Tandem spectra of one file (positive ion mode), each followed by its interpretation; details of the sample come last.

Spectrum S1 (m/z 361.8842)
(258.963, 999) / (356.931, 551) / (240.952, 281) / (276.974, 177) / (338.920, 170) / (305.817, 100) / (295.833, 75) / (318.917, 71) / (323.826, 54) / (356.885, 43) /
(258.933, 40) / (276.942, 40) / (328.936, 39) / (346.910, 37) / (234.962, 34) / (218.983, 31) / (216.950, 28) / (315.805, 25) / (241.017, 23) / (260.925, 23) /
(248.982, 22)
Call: Reads as inorganic or metal-containing ion. Observed at 92 s.

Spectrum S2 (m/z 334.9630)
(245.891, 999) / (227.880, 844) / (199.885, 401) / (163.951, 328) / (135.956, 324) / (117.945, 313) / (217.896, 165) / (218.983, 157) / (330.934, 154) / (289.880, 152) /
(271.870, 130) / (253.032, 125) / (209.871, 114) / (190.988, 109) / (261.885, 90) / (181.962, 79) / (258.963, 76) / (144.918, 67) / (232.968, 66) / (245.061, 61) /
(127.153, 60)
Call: Reads as inorganic or metal-containing ion. Observed at 93 s.

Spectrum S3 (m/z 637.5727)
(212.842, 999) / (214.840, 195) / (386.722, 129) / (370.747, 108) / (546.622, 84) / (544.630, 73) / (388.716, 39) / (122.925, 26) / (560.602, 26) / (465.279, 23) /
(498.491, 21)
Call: Reads as inorganic or metal-containing ion. Observed at 96 s.

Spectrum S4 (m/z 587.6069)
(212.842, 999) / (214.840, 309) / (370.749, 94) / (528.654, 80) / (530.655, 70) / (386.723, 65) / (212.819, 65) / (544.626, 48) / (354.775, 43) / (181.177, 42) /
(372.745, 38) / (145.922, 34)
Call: Reads as inorganic or metal-containing ion. Observed at 96 s.

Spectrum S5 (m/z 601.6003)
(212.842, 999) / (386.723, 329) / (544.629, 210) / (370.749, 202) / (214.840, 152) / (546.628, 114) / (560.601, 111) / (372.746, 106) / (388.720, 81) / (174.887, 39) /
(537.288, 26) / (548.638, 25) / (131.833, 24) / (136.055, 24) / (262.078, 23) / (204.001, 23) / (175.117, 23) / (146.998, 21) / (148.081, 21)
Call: Reads as inorganic or metal-containing ion. Observed at 96 s.

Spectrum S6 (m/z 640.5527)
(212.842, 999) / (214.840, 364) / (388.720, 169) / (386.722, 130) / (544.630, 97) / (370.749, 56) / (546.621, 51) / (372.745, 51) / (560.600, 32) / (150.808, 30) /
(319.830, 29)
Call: Reads as inorganic or metal-containing ion. Observed at 97 s.

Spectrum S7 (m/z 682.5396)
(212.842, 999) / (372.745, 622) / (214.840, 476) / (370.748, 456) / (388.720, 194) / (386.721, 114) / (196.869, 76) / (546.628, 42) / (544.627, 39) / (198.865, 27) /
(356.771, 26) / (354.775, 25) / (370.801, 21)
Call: Reads as inorganic or metal-containing ion. Observed at 97 s.

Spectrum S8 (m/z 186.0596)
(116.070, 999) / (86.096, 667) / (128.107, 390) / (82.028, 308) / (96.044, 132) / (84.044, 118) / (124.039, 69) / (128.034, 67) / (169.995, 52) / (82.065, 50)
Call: Low-mass fragments fit 124.039 C6H6NO2+, 116.070 C5H10NO2+, 96.044 C5H6NO+, 84.044 C4H6NO+, 82.028 C4H4NO+. No confident formula. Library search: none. Observed at 111 s.

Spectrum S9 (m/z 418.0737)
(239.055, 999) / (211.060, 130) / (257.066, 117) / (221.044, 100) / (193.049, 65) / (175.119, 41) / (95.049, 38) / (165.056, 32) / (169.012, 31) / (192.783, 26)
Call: Ranked ion formulas (unconfirmed): C12H21NO13P+ (83% of fragment height). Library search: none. Observed at 171 s.

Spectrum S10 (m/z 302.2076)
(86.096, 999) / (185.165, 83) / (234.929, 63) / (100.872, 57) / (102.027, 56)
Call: Likely formula C14H27N3O4 ([M+H]+, ion C14H28N3O4+). Observed at 254 s.
Possible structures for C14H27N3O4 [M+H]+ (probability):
  CC(C)CC(N)C(=O)NCC(=O)NC(CC(C)C)C(=O)O: 0.11
  Ile-Gly-Ile, CCC(C)C(N)C(=O)NCC(=O)NC(C(=O)O)C(C)CC: 0.06
  Ile-Leu-Gly, CCC(C)C(N)C(=O)NC(CC(C)C)C(=O)NCC(=O)O: 0.04
  Leu-Gly-Ile, CCC(C)C(NC(=O)CNC(=O)C(N)CC(C)C)C(=O)O: 0.03
  not listed: 0.76
Fragment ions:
  86.096 C5H12N+
  185.165 C10H21N2O+

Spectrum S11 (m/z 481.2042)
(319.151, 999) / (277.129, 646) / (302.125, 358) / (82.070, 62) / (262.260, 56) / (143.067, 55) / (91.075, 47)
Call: Losses from the precursor: C6H10O5 to 319.151. No confident formula. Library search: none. Observed at 255 s.

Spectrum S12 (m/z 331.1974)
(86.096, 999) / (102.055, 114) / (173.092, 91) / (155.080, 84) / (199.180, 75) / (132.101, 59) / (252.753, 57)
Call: Low-mass fragments fit 173.092 C7H13N2O3+, 102.055 C4H8NO2+, 86.096 C5H12N+. Commonly read as 86.096 (leucine or isoleucine immonium), though other structures fit. Ranked ion formulas (unconfirmed): C14H27N4O5+ (71% of fragment height). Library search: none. Observed at 337 s.

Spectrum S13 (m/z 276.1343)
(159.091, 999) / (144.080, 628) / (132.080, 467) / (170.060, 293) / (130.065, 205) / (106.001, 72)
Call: Tentatively tryptophylalanine, CC(NC(=O)C(N)Cc1c[nH]c2ccccc12)C(=O)O or a related isomer (C14H17N3O3, [M+H]+). Likely class: Carboxylic acids and derivatives. Observed at 356 s.
Possible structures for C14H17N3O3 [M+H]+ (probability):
  tryptophylalanine, CC(NC(=O)C(N)Cc1c[nH]c2ccccc12)C(=O)O: 0.67
  not listed: 0.33
Fragment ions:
  130.065 C9H8N+
  132.080 C9H10N+
  144.080 C10H10N+
  159.091 C10H11N2+
  170.060 C11H8NO+

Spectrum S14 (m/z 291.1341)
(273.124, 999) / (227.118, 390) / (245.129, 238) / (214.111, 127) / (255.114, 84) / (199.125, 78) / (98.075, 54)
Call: Likely formula C15H18N2O4 ([M+H]+, ion C15H19N2O4+). Observed at 360 s.

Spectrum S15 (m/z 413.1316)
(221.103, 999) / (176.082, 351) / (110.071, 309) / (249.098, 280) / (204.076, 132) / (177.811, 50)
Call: Low-mass fragments fit 110.071 C5H8N3+. Commonly read as 110.071 (histidine immonium), though other structures fit. Ranked ion formulas (unconfirmed): C17H25N4O4S2+ (93% of fragment height). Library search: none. Observed at 421 s.

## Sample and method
MS platform: Orbitrap Fusion
Preparation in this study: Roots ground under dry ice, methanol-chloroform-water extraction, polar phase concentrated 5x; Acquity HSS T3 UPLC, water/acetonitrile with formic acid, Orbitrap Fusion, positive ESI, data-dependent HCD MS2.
Run type: pooled QC
Method: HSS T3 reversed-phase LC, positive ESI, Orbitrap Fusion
Dataset: Sorghum Root Metabolomics
Tags: Sorghum, root, plant
